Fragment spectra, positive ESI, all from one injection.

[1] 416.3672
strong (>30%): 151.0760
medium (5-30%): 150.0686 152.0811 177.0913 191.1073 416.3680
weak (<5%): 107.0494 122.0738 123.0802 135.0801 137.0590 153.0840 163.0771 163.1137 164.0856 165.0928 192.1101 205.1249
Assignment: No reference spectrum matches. Formula candidates: C24H51NO2P+ (87% of fragment height). Retention time: 10.4 min.

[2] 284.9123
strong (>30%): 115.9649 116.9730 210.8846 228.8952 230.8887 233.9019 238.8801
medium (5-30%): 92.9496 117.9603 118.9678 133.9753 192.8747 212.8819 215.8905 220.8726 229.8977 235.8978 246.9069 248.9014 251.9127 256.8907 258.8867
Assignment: Likely inorganic or metal-containing ion. Retention time: 10.4 min.

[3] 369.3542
strong (>30%): 95.0865 [C7H11+] 109.1018 [C8H13+] 135.1179 [C10H15+] 147.1182 [C11H15+] 161.1335 [C12H17+] 369.3560 [precursor]
medium (5-30%): 81.0711 [C6H9+] 93.0712 [C7H9+] 105.0709 [C8H9+] 107.0867 [C8H11+] 119.0861 [C9H11+] 121.1028 [C9H13+] 123.1177 [C9H15+] 133.1016 [C10H13+] 149.1329 [C11H17+] 159.1170 [C12H15+] 175.1483 [C13H19+] 187.1487 [C14H19+] 189.1634 [C14H21+] 201.1643 [C15H21+] 215.1799 [C16H23+] 243.2146 [C18H27+]
Assignment: Composition C27H45+; not identified further. Class: Steroids and steroid derivatives. This scan alone may not settle the call. Retention time: 10.5 min.

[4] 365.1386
strong (>30%): 147.1187 [C11H15+] 365.1388 [precursor]
medium (5-30%): 95.0501 [C6H7O+] 95.0872 [C7H11+] 105.0722 [C8H9+] 109.1038 119.0865 [C9H11+] 121.1037 [C9H13+] 123.1165 133.1006 135.1190 [C10H15+] 145.1028 [C11H13+] 149.1325 161.1336 [C12H17+] 175.1513 [C13H19+] 187.1512 [C14H19+] 215.1806 243.0994 [C13H16NaO3+]
weak (<5%): 81.0691 91.0596 159.1166
Assignment: Best ion formula, uncertain: C20H22NaO5+. This scan alone may not settle the call. Retention time: 10.5 min.

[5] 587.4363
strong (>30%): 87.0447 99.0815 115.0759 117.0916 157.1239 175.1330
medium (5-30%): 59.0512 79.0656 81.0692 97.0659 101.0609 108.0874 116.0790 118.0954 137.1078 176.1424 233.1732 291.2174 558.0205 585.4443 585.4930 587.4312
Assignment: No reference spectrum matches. No formula scored well. Low-mass fragments fit 87.0447 C4H7O2+, 59.0512 C3H7O+. Retention time: 10.5 min.

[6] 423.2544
strong (>30%): 152.9949 [C3H6O5P+] 162.9799 [C4H4O5P+] 180.9904 [C4H6O6P+]
medium (5-30%): 106.9904 [C2H4O3P+] 109.1009 [C8H13+] 134.9842 [C3H4O4P+] 199.0016 237.0562 [C8H14O6P+] 255.0623 [C8H16O7P+]
weak (<5%): 89.0593 171.0061 [C3H8O6P+] 181.9956 191.1049
Assignment: C20H40O7P+; most likely C20H39O7P as [M+H]+. No structure assigned. This scan alone may not settle the call. Retention time: 10.5 min.
Possible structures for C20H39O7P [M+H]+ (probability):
dibutyl 2-dibutoxyphosphorylbutanedioate, CCCCOC(=O)CC(C(=O)OCCCC)P(=O)(OCCCC)OCCCC (0.26)
(1,4-dioctoxy-1,4-dioxobutan-2-yl)phosphonic acid, CCCCCCCCOC(=O)CC(C(=O)OCCCCCCCC)P(=O)(O)O (0.10)
none of these (0.64)

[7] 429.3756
strong (>30%): 165.0921 [C10H13O2+]
medium (5-30%): 149.0974 [C10H13O+] 163.1129 [C11H15O+] 164.0842 166.0953 177.0922 [C11H13O2+] 191.1075 [C12H15O2+] 205.1238 [C13H17O2+] 219.1391 [C14H19O2+] 429.3759 [precursor]
weak (<5%): 135.0825 136.0889 137.0974 139.0756 159.1181 175.1120 177.1290 178.0963 201.1291 206.1270 233.1555 247.1701
Assignment: C29H49O2+; most likely C29H48O2 as [M+H]+. No structure assigned. Class: Prenol lipids. Retention time: 10.6 min.
Possible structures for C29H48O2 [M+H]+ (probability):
C=C(C)CCCC(C)CCCC(C)CCCC1(C)CCc2c(C)c(O)c(C)c(C)c2O1 (0.30)
C=C(C)C(CCC(C)CCCC(C)C)CCC1(C)CCc2c(C)c(O)c(C)c(C)c2O1 (0.03)
none of these (0.67)

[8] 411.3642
strong (>30%): 149.1342 [C11H17+] 411.3661 [precursor]
medium (5-30%): 95.0871 [C7H11+] 97.0660 [C6H9O+] 97.1020 [C7H13+] 107.0872 [C8H11+] 109.1021 [C8H13+] 121.1015 [C9H13+] 123.1189 [C9H15+] 135.0811 [C9H11O+] 135.1172 [C10H15+] 147.1185 [C11H15+] 149.0979 [C10H13O+] 157.1028 [C12H13+] 158.1556 161.0961 [C11H13O+] 161.1340 [C12H17+] 163.1480 [C12H19+] 175.1116 [C12H15O+] 191.1794 [C14H23+] 203.1816 [C15H23+] 275.2766 [C20H35+]
Assignment: Best ion formula, uncertain: C29H47O+. Retention time: 10.6 min.

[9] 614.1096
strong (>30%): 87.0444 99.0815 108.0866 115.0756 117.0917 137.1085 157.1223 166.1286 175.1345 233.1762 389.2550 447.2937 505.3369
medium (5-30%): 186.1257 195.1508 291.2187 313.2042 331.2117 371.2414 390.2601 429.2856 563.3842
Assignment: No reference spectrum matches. No formula scored well. Low-mass fragments fit 87.0444 C4H7O2+. Retention time: 10.7 min.

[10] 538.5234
strong (>30%): 264.2703 [C18H34N+]
medium (5-30%): 252.2709 [C17H34N+] 265.2755 282.2804 [C18H36NO+] 336.8066 381.8000
weak (<5%): 236.2373 253.2736 256.2649 266.2764 280.8718 283.2853 309.8192 318.7927 319.7978 354.8181 363.7939 408.7884 426.8000 489.8071 520.5127 521.5164
Assignment: Likely the lipid Cer 34:1;O2 (C34H67NO3, [M+H]+). Retention time: 10.8 min.

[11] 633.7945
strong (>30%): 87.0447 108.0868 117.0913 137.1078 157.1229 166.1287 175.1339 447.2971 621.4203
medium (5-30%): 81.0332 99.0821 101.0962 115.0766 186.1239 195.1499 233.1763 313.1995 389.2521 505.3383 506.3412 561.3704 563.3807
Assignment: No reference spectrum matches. No formula scored well. Low-mass fragments fit 87.0447 C4H7O2+. Retention time: 10.9 min.

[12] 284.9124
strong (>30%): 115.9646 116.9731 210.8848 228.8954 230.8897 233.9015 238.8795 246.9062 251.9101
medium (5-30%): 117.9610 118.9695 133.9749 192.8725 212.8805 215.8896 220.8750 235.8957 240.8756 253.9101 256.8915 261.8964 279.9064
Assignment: Likely inorganic or metal-containing ion. Retention time: 11.0 min.

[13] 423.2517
strong (>30%): 152.9964 [C3H6O5P+] 162.9800 [C4H4O5P+] 180.9908 [C4H6O6P+]
medium (5-30%): 134.9825 199.0023 421.2611
weak (<5%): 105.0323 [C7H5O+] 121.1040 159.0086 237.0525 [C8H14O6P+]
Assignment: [M+H]+ of C20H39O7P; best candidate, uncertain: dibutyl 2-dibutoxyphosphorylbutanedioate, CCCCOC(=O)CC(C(=O)OCCCC)P(=O)(OCCCC)OCCCC. This scan alone may not settle the call. Retention time: 11.1 min.
Possible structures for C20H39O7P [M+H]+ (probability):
dibutyl 2-dibutoxyphosphorylbutanedioate, CCCCOC(=O)CC(C(=O)OCCCC)P(=O)(OCCCC)OCCCC (0.56)
none of these (0.44)

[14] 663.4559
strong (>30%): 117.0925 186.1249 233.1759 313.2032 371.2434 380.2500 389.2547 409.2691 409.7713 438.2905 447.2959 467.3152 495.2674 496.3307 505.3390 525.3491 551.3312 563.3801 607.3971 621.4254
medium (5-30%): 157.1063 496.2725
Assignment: Best ion formula, uncertain: C42H64O4P+. This scan alone may not settle the call. Retention time: 11.3 min.

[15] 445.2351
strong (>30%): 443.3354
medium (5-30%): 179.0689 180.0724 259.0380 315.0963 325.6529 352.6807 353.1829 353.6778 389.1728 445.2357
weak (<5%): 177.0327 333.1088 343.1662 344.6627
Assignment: Best ion formula, uncertain: C20H39NaO7P+. Much of the strong signal is not assigned to this ion. Retention time: 11.4 min.

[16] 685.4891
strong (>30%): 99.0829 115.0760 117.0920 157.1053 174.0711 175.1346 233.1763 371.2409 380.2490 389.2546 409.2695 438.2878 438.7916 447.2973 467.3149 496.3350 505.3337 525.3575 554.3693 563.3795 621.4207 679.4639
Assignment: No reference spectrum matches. No formula scored well. Low-mass fragments fit 99.0829 C6H11O+. Retention time: 11.4 min.

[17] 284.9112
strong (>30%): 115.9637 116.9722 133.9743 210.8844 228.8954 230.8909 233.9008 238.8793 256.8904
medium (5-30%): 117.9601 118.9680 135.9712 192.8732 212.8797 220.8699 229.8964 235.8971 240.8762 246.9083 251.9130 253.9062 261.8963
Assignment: Likely inorganic or metal-containing ion. Retention time: 11.5 min.

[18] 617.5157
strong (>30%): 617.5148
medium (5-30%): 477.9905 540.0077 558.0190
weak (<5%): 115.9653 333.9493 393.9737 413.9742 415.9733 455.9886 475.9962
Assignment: Best ion formula, uncertain: C37H70NaO5+. Another ion of the same compound would help confirm this. Retention time: 11.8 min.

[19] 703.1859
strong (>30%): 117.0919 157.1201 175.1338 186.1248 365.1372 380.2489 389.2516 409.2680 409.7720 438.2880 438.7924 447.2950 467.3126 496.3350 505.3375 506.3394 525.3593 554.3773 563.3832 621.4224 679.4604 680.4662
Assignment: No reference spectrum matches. No formula scored well. Retention time: 11.8 min.

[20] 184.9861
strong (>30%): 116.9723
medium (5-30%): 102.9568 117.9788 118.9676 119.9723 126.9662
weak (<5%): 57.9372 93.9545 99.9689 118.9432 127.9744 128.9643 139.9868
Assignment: Likely inorganic or metal-containing ion. Retention time: 11.9 min.

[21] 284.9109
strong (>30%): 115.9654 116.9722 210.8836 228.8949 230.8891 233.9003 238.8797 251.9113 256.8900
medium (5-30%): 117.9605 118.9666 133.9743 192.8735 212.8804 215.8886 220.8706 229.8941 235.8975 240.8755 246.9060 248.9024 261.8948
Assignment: Likely inorganic or metal-containing ion. Retention time: 12.0 min.

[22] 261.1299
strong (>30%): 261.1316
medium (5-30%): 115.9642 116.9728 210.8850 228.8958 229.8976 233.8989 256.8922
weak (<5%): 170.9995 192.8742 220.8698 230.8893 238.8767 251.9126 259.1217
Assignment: Likely inorganic or metal-containing ion. Retention time: 12.1 min.

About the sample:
Sample origin: Homo sapiens
MS platform: maXis
Preparation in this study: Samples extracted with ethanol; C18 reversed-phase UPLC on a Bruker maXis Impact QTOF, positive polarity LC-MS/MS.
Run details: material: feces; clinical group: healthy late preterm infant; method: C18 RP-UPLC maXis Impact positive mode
